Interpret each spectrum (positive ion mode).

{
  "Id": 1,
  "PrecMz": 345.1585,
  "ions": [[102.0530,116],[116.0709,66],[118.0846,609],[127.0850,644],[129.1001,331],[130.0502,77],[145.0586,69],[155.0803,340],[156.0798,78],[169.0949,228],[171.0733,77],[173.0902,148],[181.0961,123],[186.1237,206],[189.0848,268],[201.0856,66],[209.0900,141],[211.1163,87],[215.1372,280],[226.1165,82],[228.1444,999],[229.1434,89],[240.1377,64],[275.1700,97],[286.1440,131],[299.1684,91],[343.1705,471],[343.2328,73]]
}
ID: Small ions: 156.0798 C11H10N+, 130.0502 C5H8NO3+, 116.0709 C5H10NO2+. No formula scored well. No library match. It comes off at 65 s.

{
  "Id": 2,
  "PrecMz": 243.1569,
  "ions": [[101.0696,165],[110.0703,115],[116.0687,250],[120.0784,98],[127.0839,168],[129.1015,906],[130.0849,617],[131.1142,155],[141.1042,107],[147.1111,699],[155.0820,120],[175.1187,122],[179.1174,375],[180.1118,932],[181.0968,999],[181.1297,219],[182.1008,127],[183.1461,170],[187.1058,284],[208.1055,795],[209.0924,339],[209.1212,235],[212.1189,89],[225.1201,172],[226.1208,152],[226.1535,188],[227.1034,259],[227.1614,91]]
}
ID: Small ions: 110.0703 C5H8N3+. No formula scored well. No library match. It comes off at 71 s.

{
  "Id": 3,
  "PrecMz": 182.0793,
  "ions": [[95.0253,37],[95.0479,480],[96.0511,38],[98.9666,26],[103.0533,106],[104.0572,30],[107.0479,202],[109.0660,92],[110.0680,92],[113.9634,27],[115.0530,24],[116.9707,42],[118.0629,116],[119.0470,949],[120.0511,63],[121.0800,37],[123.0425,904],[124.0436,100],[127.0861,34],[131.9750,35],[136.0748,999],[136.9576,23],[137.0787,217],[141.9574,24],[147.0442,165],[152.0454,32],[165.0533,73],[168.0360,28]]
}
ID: Losses from the precursor: CH2O2 to 136.0748, CH2O2 + H2O to 118.0629, C2H5NO2 to 107.0479. Small ions: 103.0533 C8H7+. No formula scored well. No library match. It comes off at 87 s.

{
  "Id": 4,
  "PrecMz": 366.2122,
  "ions": [[95.0592,30],[110.0696,999],[111.0713,54],[116.0690,56],[138.0651,79,"C6H8N3O+"],[156.0752,157],[166.0599,796,"C7H8N3O2+"],[167.0632,44],[178.1326,323,"C10H16N3+"],[179.1317,20],[190.1316,103],[206.1296,23],[221.1025,77,"C10H13N4O2+"],[223.1545,355,"C11H19N4O+"],[224.1559,26],[234.1227,520,"C12H16N3O2+"],[235.1180,485,"C11H15N4O2+"],[236.1211,86],[249.0964,41,"C11H13N4O3+"],[251.1496,538,"C12H19N4O2+"],[252.1516,68],[253.1280,171,"C11H17N4O3+"],[269.1600,33]]
}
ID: Likely formula C17H27N5O4 ([M+H]+, ion C17H28N5O4+). It comes off at 102 s.
Candidates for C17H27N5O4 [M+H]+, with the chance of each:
- 47% CC(C)CC(N)C(=O)NC(Cc1cnc[nH]1)C(=O)N1CCCC1C(=O)O
- 11% CCC(C)C(N)C(=O)NC(Cc1cnc[nH]1)C(=O)N1CCCC1C(=O)O
- 42% not listed

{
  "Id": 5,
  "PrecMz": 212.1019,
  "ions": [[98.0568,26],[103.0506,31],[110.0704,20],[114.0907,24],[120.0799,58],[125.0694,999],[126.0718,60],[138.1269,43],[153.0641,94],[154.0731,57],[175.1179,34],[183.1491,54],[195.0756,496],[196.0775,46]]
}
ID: Ion formula probably C9H14N3O3+. This ion alone may not settle the call. Some main peaks are unassigned, so the spectrum may be mixed. It comes off at 117 s.

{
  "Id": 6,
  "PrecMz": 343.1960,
  "ions": [[102.0522,102],[110.0705,152,"C5H8N3+"],[116.0703,178,"C5H10NO2+"],[127.0865,295,"C6H11N2O+"],[129.1004,229],[136.0729,93],[139.0840,67],[140.0814,80,"C6H10N3O+"],[147.1078,67],[155.0812,603,"C7H11N2O2+"],[156.0805,86,"C11H10N+"],[157.0967,70,"C7H13N2O2+"],[158.0933,77],[173.1257,128],[183.1476,67,"C10H19N2O+"],[187.1058,999],[188.1028,69,"C7H14N3O3+"],[197.1026,76,"C8H13N4O2+"],[199.1050,88],[201.1217,372,"C9H17N2O3+"],[213.0869,140,"C9H13N2O4+"],[225.0974,84,"C9H13N4O3+"],[227.1021,351,"C10H15N2O4+"],[228.0204,70],[229.1146,100],[230.1138,144],[244.1323,308,"C13H16N4O+•"],[244.1625,85]]
}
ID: Likely formula C15H26N4O5 ([M+H]+, ion C15H27N4O5+). It comes off at 128 s.
Candidates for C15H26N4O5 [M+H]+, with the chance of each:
- 12% CC(NC(=O)C1CCCN1C(=O)CNC(=O)C(N)C(C)C)C(=O)O (in silico)
- 88% not listed

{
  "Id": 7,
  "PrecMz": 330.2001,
  "ions": [[110.0705,356,"C5H8N3+"],[129.1015,295,"C6H13N2O+"],[136.0538,81],[136.0701,214],[139.0847,177],[158.0929,127],[166.0829,95],[171.0619,91],[179.0782,82],[183.0746,95],[183.1474,999,"C10H19N2O+"],[185.0965,112,"C13H13O+"],[186.1244,103],[187.1073,140,"C8H15N2O3+"],[190.0885,83],[195.0889,79],[197.1238,84],[200.1022,97,"C8H14N3O3+"],[211.1287,125,"C7H19N2O5+"],[214.1304,86],[225.0871,156],[233.1470,104],[244.1704,83],[252.1019,87],[297.1602,82],[301.1115,87],[303.1711,82],[315.1832,78]]
}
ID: Likely formula C15H27N3O5 ([M+H]+, ion C15H28N3O5+). A better scan would help confirm this. It comes off at 146 s.
Candidates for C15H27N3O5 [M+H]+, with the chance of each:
- 10% Pro-Ile-Thr, CCC(C)C(NC(=O)C1CCCN1)C(=O)NC(C(=O)O)C(C)O
- 90% not listed

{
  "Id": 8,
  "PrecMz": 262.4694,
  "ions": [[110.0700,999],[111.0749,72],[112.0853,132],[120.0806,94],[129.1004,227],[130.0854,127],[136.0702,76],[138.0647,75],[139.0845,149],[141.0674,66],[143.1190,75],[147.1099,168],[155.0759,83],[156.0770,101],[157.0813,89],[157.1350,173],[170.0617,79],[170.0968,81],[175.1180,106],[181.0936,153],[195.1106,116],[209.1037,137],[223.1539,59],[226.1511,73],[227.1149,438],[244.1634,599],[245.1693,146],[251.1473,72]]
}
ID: No formula scored well. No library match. It comes off at 181 s.

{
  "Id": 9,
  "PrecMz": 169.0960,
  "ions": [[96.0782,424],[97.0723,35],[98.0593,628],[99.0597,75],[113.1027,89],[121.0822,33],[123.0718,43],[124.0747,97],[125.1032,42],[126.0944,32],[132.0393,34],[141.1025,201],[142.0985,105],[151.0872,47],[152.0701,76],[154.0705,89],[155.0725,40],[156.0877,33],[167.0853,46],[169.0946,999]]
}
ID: Losses from the precursor: NH3 to 152.0701, CH3NO to 124.0747. Small ions: 141.1025 C7H13N2O+. No formula scored well. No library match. It comes off at 186 s.

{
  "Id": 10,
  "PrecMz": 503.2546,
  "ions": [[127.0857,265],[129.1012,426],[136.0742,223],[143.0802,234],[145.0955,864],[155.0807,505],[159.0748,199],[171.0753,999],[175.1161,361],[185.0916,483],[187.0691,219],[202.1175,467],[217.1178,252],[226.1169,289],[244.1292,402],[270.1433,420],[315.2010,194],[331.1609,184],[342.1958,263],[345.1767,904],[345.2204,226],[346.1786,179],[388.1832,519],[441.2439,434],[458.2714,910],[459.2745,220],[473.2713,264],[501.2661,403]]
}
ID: Small ions: 171.0753 C7H11N2O3+, 143.0802 C6H11N2O2+. No formula scored well. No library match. It comes off at 226 s.

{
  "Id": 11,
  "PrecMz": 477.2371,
  "ions": [[110.0694,76],[120.0788,56],[124.0382,51,"C6H6NO2+"],[127.0853,50,"C6H11N2O+"],[129.0994,111],[130.0633,77],[136.0751,58,"C8H10NO+"],[143.0797,51],[150.0534,272],[151.0611,375,"C6H7N4O+"],[155.0811,71,"C7H11N2O2+"],[157.0964,317,"C7H13N2O2+"],[167.0802,47,"C8H11N2O2+"],[168.0643,183,"C8H10NO3+"],[171.0753,109,"C7H11N2O3+"],[175.1176,44,"C6H15N4O2+"],[181.0957,40],[183.1493,90,"C10H19N2O+"],[185.0908,85,"C8H13N2O3+"],[187.1063,54,"C8H15N2O3+"],[211.1486,46,"C16H19+"],[214.0524,301,"C9H12NO3S+"],[229.1531,999,"C11H21N2O3+"],[230.1564,127],[244.1273,44],[249.0886,197],[260.1228,45,"C10H18N3O5+"],[312.1887,37]]
}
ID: Likely formula C20H36N4O7S ([M+H]+, ion C20H37N4O7S+). It comes off at 231 s.

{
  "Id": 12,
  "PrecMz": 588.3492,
  "ions": [[95.0589,35],[116.0690,108],[122.0696,156],[150.0637,46],[155.0792,57],[183.1473,751],[184.1507,74],[211.1425,689,"C11H19N2O2+"],[212.1455,82],[215.1362,34],[226.1177,36],[229.1532,264,"C11H21N2O3+"],[230.1153,32],[230.1572,43],[235.1537,412],[236.1563,58],[263.1488,999],[264.1521,148],[266.1484,64,"C13H20N3O3+"],[324.2261,35],[326.2068,223],[327.2083,36],[360.2023,88,"C18H26N5O3+"],[439.2889,42,"C22H39N4O5+"],[445.2908,90],[473.2857,170],[474.2910,42],[588.3497,64,"precursor"]]
}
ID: Ion formula probably C29H46N7O6+. It comes off at 266 s.

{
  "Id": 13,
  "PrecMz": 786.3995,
  "ions": [[120.0776,170],[147.0751,115,"C5H11N2O3+"],[169.1286,136],[183.1435,141],[199.1080,99,"C9H15N2O3+"],[211.1447,138,"C11H19N2O2+"],[213.0807,119],[215.1395,183,"C10H19N2O3+"],[217.1272,245],[218.1335,102],[227.1012,497,"C10H15N2O4+"],[229.1147,221,"C5H17N4O6+"],[229.1513,737],[230.1130,173],[231.0971,105],[244.1295,323],[245.1146,617,"C11H13N6O+"],[263.1432,108,"C19H19O+"],[284.1278,114,"C17H18NO3+"],[296.1565,265,"C9H22N5O6+"],[342.1828,119],[344.1808,999],[345.1821,123],[355.1233,108],[440.2473,138],[491.2577,115],[583.3211,122],[588.3023,160]]
}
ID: Likely formula C38H55N7O11 ([M+H]+, ion C38H56N7O11+). A better scan would help confirm this. It comes off at 360 s.

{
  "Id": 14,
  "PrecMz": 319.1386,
  "ions": [[105.0652,37],[128.1049,77],[132.0517,59],[139.0883,36],[145.0475,51],[158.1162,33],[160.0510,69],[162.0633,134],[178.0589,999],[179.0634,127],[180.0752,41,"C8H10N3O2+"],[184.1327,35],[187.0643,96],[189.0471,38],[190.0229,43],[205.0712,260,"C9H9N4O2+"],[206.0551,640,"C9H8N3O3+"],[207.0559,40],[212.1055,56,"C14H14NO+"],[217.0704,97,"C10H9N4O2+"],[234.1182,33],[255.1204,133,"C11H17N3O4+•"],[256.1137,39],[273.0906,47],[273.1324,289,"C14H17N4O2+ (loss of CH2O2)"],[274.1372,144],[285.1431,36],[294.1717,35]]
}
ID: Likely formula C15H18N4O4 ([M+H]+, ion C15H19N4O4+). It comes off at 378 s.

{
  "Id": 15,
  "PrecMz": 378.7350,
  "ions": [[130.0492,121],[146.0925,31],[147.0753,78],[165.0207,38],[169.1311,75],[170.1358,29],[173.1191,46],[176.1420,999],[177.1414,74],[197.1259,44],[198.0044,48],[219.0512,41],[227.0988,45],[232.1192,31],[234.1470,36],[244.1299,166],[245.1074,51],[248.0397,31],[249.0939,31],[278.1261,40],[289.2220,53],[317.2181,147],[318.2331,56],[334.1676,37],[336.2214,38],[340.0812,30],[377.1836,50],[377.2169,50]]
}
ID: Small ions: 147.0753 C5H11N2O3+, 130.0492 C5H8NO3+. No formula scored well. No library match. It comes off at 471 s.

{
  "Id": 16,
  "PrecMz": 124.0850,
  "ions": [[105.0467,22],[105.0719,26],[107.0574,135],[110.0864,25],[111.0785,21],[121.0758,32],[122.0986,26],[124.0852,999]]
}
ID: Losses from the precursor: NH3 to 107.0574. No formula scored well. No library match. It comes off at 783 s.

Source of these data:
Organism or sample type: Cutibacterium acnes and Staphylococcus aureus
Mass spectrometer: maXis
Setting: anaerobic culture
Material: culture supernatant XAD16 extract
Method: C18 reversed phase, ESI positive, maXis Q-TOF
Treatment: coculture
Medium: BHI liquid medium
Strain: KPA171202 and JE2
Title: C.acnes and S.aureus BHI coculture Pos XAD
